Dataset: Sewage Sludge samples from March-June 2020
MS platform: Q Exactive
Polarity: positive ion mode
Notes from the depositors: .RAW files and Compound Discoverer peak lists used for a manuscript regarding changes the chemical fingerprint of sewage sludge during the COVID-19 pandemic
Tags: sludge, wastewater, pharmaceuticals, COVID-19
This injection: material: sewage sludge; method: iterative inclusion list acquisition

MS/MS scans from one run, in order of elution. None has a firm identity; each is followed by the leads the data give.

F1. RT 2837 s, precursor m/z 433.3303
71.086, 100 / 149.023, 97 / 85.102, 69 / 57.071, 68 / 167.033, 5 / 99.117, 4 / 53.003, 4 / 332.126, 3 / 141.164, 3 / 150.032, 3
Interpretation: C27H45O4+; most likely C27H44O4 as [M+H]+. No structure assigned. Likely class: Benzene and substituted derivatives. (p = 0.92).
Candidates for C27H44O4 [M+H]+, with the chance of each: 14% CC(C)CCCCCCCOC(=O)c1ccccc1C(=O)OCCCCCCC(C)C | 9% 2-O-decyl 1-O-nonyl benzene-1,2-dicarboxylate, CCCCCCCCCCOC(=O)c1ccccc1C(=O)OCCCCCCCCC | 77% something else
Peaks: 57.071: C4H9+ | 71.086: C5H11+ | 85.102: C6H13+ | 99.117: C7H15+ | 149.023: C8H5O3+ | 167.033: C8H7O4+

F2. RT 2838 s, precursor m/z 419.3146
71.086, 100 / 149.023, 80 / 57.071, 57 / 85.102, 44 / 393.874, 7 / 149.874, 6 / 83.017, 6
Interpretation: Fragments with one fitting formula: 149.023 C8H5O3+, 85.102 C6H13+. Often a marker: 149.023 (phthalate); isomers are possible.

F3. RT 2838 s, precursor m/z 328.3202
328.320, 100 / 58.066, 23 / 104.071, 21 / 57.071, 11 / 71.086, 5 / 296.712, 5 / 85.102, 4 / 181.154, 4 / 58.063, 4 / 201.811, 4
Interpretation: C20H42NO2+; most likely C20H41NO2 as [M+H]+. No structure assigned. Likely class: Carboxylic acids and derivatives. (p = 0.74).
Candidates for C20H41NO2 [M+H]+, with the chance of each: 27% carboxymethyl-hexadecyl-dimethylazanium, CCCCCCCCCCCCCCCC[N+](C)(C)CC(=O)[O-] | 73% something else
Peaks: 57.071: C4H9+ | 58.066: C3H8N+ | 71.086: C5H11+ | 85.102: C6H13+ | 104.071: C4H10NO2+ | 328.320: C20H42NO2+ (precursor)

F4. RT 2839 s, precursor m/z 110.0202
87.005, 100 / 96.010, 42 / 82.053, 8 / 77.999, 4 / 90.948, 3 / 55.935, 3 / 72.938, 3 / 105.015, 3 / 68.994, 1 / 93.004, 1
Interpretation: Probably not a sample metabolite as such: magnesium adduct ion, MgC2H4N3O+. (p = 0.92)

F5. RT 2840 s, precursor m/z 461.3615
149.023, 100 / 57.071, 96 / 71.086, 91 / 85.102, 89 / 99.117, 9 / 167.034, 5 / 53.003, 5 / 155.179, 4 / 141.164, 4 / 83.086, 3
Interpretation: Tentatively CC(C)CCCCCCCCOC(=O)c1ccccc1C(=O)OCCCCCCCC(C)C or a related isomer (C29H48O4, [M+H]+). Likely class: Benzene and substituted derivatives. (p = 0.51).
Candidates for C29H48O4 [M+H]+, with the chance of each: 16% CC(C)CCCCCCCCOC(=O)c1ccccc1C(=O)OCCCCCCCC(C)C | 8% 1-O-decyl 2-O-undecyl benzene-1,2-dicarboxylate, CCCCCCCCCCCOC(=O)c1ccccc1C(=O)OCCCCCCCCCC | 5% CC(C)CCCCCCCCCCOC(=O)c1ccccc1C(=O)OCCCCCC(C)C | 4% 1-O-decyl 2-O-(9-methyldecyl) benzene-1,2-dicarboxylate, CCCCCCCCCCOC(=O)c1ccccc1C(=O)OCCCCCCCCC(C)C | 3% 2-O-(8-methylnonyl) 1-O-undecyl benzene-1,2-dicarboxylate, CCCCCCCCCCCOC(=O)c1ccccc1C(=O)OCCCCCCCC(C)C | 64% something else
Peaks: 53.003: C3HO+ | 57.071: C4H9+ | 71.086: C5H11+ | 85.102: C6H13+ | 99.117: C7H15+ | 141.164: C10H21+ | 149.023: C8H5O3+ | 155.179: C11H23+ | 167.034: C8H7O4+

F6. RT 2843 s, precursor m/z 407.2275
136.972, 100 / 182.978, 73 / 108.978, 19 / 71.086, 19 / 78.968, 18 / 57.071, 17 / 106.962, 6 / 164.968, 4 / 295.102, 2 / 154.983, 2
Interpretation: C20H39O4S2+; most likely C20H38O4S2 as [M+H]+. No structure assigned. (p = 0.90).
Candidates for C20H38O4S2 [M+H]+, with the chance of each: 40% CCCCC(CC)COC(=O)CSSCC(=O)OCC(CC)CCCC | 6% CC(C)CCCCCOC(=O)CSSCC(=O)OCCCCCC(C)C | 4% octyl 2-[(2-octoxy-2-oxoethyl)disulfanyl]acetate, CCCCCCCCOC(=O)CSSCC(=O)OCCCCCCCC | 50% something else
Peaks: 57.071: C4H9+ | 71.086: C5H11+ | 78.968: CH3S2+ | 106.962: C2H3OS2+ | 108.978: C2H5OS2+ | 136.972: C3H5O2S2+ | 182.978: C4H7O4S2+

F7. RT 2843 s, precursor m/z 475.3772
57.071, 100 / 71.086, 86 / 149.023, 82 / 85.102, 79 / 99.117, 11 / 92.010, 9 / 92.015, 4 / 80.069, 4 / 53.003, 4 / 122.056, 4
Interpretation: C30H51O4+; most likely C30H50O4 as [M+H]+. No structure assigned. Likely class: Benzene and substituted derivatives. (p = 0.88).
Candidates for C30H50O4 [M+H]+, with the chance of each: 15% bis(9-methyldecyl) benzene-1,2-dicarboxylate, CC(C)CCCCCCCCOC(=O)c1ccccc1C(=O)OCCCCCCCCC(C)C | 7% Diundecyl phthalate, CCCCCCCCCCCOC(=O)c1ccccc1C(=O)OCCCCCCCCCCC | 5% bis(3,7,7-trimethyloctyl) benzene-1,2-dicarboxylate, CC(CCCC(C)(C)C)CCOC(=O)c1ccccc1C(=O)OCCC(C)CCCC(C)(C)C | 73% something else
Peaks: 57.071: C4H9+ | 71.086: C5H11+ | 85.102: C6H13+ | 99.117: C7H15+ | 149.023: C8H5O3+

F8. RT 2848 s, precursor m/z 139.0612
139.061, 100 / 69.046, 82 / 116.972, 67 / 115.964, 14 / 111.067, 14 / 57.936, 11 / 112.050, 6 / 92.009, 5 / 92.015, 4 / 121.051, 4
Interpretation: Neutral losses: CO to 111.067. Fragments with one fitting formula: 112.050 C4H6N3O+, 111.067 C4H7N4+.
